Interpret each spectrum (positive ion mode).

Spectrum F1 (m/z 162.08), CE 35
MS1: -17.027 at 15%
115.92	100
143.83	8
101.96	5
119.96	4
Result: Best ion formula, uncertain: C6H12NO4+. This spectrum alone may not be enough to confirm it. Observed at 20.8 min.

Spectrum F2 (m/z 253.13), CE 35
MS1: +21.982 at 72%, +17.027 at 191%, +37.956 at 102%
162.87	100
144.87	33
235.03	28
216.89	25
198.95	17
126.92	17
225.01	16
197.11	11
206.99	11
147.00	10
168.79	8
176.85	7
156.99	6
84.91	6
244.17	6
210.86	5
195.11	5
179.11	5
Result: Best ion formula, uncertain: C10H21O7+. This spectrum alone may not be enough to confirm it. Observed at 23.8 min.

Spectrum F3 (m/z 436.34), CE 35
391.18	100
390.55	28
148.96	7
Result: Best ion formula, uncertain: C26H46NO4+. This spectrum alone may not be enough to confirm it. Observed at 20.0 min.

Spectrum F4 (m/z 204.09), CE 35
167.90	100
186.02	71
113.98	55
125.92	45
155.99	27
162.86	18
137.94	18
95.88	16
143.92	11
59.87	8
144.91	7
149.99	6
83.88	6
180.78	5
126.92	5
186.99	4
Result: Best ion formula, uncertain: C8H14NO5+. This spectrum alone may not be enough to confirm it. Observed at 20.1 min.

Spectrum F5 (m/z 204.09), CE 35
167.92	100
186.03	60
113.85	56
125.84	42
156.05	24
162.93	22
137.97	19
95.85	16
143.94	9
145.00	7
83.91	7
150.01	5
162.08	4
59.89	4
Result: Best ion formula, uncertain: C8H14NO5+. This spectrum alone may not be enough to confirm it. Observed at 19.5 min.

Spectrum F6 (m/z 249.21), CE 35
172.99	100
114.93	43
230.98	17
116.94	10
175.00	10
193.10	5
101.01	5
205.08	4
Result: Best ion formula, uncertain: C13H29O4+. This spectrum alone may not be enough to confirm it. Observed at 22.3 min.

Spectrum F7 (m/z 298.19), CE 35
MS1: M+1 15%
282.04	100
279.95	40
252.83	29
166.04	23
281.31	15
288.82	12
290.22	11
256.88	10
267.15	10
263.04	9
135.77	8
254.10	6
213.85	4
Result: Best ion formula, uncertain: C12H28NO7+. This spectrum alone may not be enough to confirm it. Observed at 23.0 min.

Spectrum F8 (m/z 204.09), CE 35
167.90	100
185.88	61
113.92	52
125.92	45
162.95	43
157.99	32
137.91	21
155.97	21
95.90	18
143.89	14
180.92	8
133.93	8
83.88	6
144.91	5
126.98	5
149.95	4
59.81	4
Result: Best ion formula, uncertain: C8H14NO5+. This spectrum alone may not be enough to confirm it. Observed at 22.4 min.

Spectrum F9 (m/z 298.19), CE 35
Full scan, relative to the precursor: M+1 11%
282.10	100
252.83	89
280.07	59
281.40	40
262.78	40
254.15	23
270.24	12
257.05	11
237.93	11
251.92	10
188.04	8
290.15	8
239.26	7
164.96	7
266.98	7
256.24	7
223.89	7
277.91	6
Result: Best ion formula, uncertain: C12H28NO7+. This spectrum alone may not be enough to confirm it. Observed at 23.6 min.

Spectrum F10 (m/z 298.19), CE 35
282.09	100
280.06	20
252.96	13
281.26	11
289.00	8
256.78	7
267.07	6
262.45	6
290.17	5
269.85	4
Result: Best ion formula, uncertain: C12H28NO7+. This spectrum alone may not be enough to confirm it. Observed at 22.5 min.

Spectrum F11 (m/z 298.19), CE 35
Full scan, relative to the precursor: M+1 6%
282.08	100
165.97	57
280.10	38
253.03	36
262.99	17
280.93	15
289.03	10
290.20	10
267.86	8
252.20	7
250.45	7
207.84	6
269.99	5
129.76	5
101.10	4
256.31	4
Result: Best ion formula, uncertain: C12H28NO7+. This spectrum alone may not be enough to confirm it. Observed at 23.1 min.

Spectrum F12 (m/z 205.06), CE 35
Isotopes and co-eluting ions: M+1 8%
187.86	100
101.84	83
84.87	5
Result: Best ion formula, uncertain: C7H13N2O3S+. This spectrum alone may not be enough to confirm it. Observed at 23.5 min.

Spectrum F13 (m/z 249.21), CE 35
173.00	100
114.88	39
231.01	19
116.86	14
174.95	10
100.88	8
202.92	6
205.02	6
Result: Best ion formula, uncertain: C13H29O4+. This spectrum alone may not be enough to confirm it. Observed at 22.4 min.

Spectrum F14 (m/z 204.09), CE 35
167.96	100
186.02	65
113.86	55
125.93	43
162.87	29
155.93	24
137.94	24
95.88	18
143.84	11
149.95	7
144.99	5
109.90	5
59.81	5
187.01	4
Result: Best ion formula, uncertain: C8H14NO5+. This spectrum alone may not be enough to confirm it. Observed at 19.6 min.

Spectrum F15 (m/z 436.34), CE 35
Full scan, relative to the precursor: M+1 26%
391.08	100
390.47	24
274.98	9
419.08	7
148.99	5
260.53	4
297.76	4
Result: Best ion formula, uncertain: C26H46NO4+. This spectrum alone may not be enough to confirm it. Observed at 23.1 min.

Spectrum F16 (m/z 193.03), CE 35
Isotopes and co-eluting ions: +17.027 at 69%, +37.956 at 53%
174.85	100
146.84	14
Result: Best ion formula, uncertain: C6H9O7+. This spectrum alone may not be enough to confirm it. Observed at 21.1 min.

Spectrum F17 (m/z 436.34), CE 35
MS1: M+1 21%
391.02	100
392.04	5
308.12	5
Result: Best ion formula, uncertain: C26H46NO4+. This spectrum alone may not be enough to confirm it. Observed at 22.3 min.

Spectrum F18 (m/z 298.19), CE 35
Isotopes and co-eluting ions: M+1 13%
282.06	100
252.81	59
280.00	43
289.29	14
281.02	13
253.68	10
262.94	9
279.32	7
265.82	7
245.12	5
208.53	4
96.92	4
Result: Best ion formula, uncertain: C12H28NO7+. This spectrum alone may not be enough to confirm it. Observed at 23.7 min.

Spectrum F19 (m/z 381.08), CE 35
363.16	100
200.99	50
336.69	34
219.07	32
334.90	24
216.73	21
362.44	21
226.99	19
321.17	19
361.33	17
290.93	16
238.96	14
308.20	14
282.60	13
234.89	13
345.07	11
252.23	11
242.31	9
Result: Best ion formula, uncertain: C15H18NaO10+. This spectrum alone may not be enough to confirm it. Observed at 20.0 min.

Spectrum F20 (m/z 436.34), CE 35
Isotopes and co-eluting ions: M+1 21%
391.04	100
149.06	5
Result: Best ion formula, uncertain: C26H46NO4+. This spectrum alone may not be enough to confirm it. Observed at 19.5 min.

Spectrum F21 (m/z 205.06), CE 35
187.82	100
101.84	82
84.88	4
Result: Best ion formula, uncertain: C7H13N2O3S+. This spectrum alone may not be enough to confirm it. Observed at 23.4 min.

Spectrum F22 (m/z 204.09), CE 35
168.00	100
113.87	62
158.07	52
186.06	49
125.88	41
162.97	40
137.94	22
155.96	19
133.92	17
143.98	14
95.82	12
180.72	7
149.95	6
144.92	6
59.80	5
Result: Best ion formula, uncertain: C8H14NO5+. This spectrum alone may not be enough to confirm it. Observed at 22.5 min.

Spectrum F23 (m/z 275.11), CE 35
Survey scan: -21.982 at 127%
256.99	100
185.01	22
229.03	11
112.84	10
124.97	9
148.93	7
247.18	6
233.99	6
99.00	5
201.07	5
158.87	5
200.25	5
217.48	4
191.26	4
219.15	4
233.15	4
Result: Best ion formula, uncertain: C12H19O7+. This spectrum alone may not be enough to confirm it. Observed at 23.9 min.

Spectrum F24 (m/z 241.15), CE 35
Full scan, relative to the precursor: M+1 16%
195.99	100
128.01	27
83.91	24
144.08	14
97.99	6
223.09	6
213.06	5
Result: Best ion formula, uncertain: C12H21N2O3+. This spectrum alone may not be enough to confirm it. Observed at 24.0 min.

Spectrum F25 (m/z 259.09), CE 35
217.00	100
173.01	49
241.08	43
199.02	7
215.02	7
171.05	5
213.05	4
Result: Best ion formula, uncertain: C10H15N2O6+. This spectrum alone may not be enough to confirm it. Observed at 21.1 min.

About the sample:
The study covers: Daucus carota, Capsicum annuum, Malus pumila, Brassica oleracea var. italica
MS platform: LTQ-FT (Thermo Fisher Scientific)
Sample: organism: Cucurbita maxima; isolate: KDRI2022_SE62_KP014; tissue: fruit
Project: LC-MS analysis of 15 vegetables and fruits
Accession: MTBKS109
